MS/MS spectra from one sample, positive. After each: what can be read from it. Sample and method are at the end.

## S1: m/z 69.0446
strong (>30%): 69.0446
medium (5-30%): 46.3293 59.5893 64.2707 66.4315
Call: The ion is C3H5N2+. Possibly formed in the source. Observed at 14.4 min. Collision energy 50.

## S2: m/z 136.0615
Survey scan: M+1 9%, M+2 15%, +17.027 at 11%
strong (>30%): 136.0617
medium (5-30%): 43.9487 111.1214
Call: The ion is C5H6N5+. A better scan would help confirm this. Observed at 14.4 min. Collision energy 50.

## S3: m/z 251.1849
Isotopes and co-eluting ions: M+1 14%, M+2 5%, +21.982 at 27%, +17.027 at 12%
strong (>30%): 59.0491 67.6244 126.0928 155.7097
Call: The ion is C12H27O5+. A better scan would help confirm this. Much of the strong signal is not assigned to this ion. Observed at 14.4 min. Collision energy 50.

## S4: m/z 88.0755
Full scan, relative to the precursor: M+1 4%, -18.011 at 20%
strong (>30%): 70.0649 [C4H8N+ loss of H2O] 88.0754 [C4H10NO+ precursor]
medium (5-30%): 43.0178 [C2H3O+ loss of C2H7N]
Call: C4H10NO+; most likely C4H9NO as [M+H]+. No structure assigned. Observed at 14.4 min. Collision energy 50.
Candidates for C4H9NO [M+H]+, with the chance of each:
- Dimethylacetamide, CC(=O)N(C)C 0.24
- 3-aminobutan-2-one, CC(=O)C(C)N 0.07
- pyrrolidin-3-ol, OC1CCNC1 0.04
- 2-(1-Aziridinyl)ethanol, OCCN1CC1 0.03
- not listed 0.62

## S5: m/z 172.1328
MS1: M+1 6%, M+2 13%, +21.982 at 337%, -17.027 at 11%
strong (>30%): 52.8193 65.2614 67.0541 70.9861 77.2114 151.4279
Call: The ion is C9H18NO2+. A better scan would help confirm this. Much of the strong signal is not assigned to this ion. Observed at 14.4 min. Collision energy 50.

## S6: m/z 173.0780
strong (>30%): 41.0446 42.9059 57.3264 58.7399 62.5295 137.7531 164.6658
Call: The ion is C6H14NaO4+. Another ion of the same compound would help confirm this. Much of the strong signal is not assigned to this ion. The spectrum may be mixed. Observed at 14.4 min. Collision energy 50.

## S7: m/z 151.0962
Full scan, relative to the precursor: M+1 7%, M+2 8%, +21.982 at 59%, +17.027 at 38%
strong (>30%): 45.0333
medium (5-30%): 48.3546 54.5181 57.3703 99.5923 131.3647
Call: The ion is C6H15O4+. A better scan would help confirm this. Much of the strong signal is not assigned to this ion. Observed at 14.4 min. Collision energy 50.

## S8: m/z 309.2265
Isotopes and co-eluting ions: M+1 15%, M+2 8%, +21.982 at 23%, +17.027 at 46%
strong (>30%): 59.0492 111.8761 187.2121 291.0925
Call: Best ion formula, uncertain: C15H33O6+. A better scan would help confirm this. Observed at 14.4 min. Collision energy 50.

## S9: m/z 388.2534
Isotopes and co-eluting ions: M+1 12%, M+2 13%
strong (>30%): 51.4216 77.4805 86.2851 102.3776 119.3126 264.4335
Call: Best ion formula, uncertain: C16H38NO9+. A better scan would help confirm this. Much of the strong signal is not assigned to this ion. Observed at 14.4 min. Collision energy 50.

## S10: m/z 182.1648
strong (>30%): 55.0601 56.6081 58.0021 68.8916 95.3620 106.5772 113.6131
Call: The ion is C10H20N3+. A better scan would help confirm this. Much of the strong signal is not assigned to this ion. The spectrum may be mixed. Observed at 14.4 min. Collision energy 50.

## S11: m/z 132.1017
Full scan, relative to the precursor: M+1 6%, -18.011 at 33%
strong (>30%): 86.0962 [C5H12N+ loss of CH2O2]
medium (5-30%): 44.0494 [C2H6N+ loss of C4H8O2] 69.0700 [C5H9+ loss of CH5NO2] 81.9275 86.8903 98.0524 99.9029 106.9953
Call: [M+H]+ of C6H13NO2; probably Leucine, CC(C)CC(N)C(=O)O or a near isomer. Class: Carboxylic acids and derivatives. Observed at 14.4 min. Collision energy 50.
Candidates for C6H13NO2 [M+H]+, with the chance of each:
- Leucine, CC(C)CC(N)C(=O)O 0.40
- not listed 0.60

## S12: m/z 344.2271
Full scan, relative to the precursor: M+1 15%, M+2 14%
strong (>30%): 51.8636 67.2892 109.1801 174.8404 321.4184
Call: Best ion formula, uncertain: C14H34NO8+. A better scan would help confirm this. Much of the strong signal is not assigned to this ion. Observed at 14.4 min. Collision energy 50.

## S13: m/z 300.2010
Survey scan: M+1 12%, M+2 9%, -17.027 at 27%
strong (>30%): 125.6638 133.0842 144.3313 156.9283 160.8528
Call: Best ion formula, uncertain: C12H30NO7+. Another ion of the same compound would help confirm this. Much of the strong signal is not assigned to this ion. Observed at 14.4 min. Collision energy 50.

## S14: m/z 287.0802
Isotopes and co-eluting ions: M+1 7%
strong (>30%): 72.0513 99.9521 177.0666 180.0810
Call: Best ion formula, uncertain: C9H21O6P2+. A better scan would help confirm this. Observed at 14.4 min. Collision energy 50.

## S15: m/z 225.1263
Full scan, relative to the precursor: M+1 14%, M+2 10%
strong (>30%): 58.0651 [C3H8N+ loss of C5H13NO3S] 72.9583 168.0692 [C5H14NO3S+ loss of C3H7N] 225.1272 [C8H21N2O3S+ precursor]
Call: Best ion formula, uncertain: C8H21N2O3S+. Observed at 14.4 min. Collision energy 50.
Candidates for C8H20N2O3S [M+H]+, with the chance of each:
- 3-[3-aminopropyl(dimethyl)azaniumyl]propane-1-sulfonate, C[N+](C)(CCCN)CCCS(=O)(=O)[O-] 0.28
- not listed 0.72

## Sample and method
Acquired on: Thermo Orbitrap Exploris 240
Run type: blank
Data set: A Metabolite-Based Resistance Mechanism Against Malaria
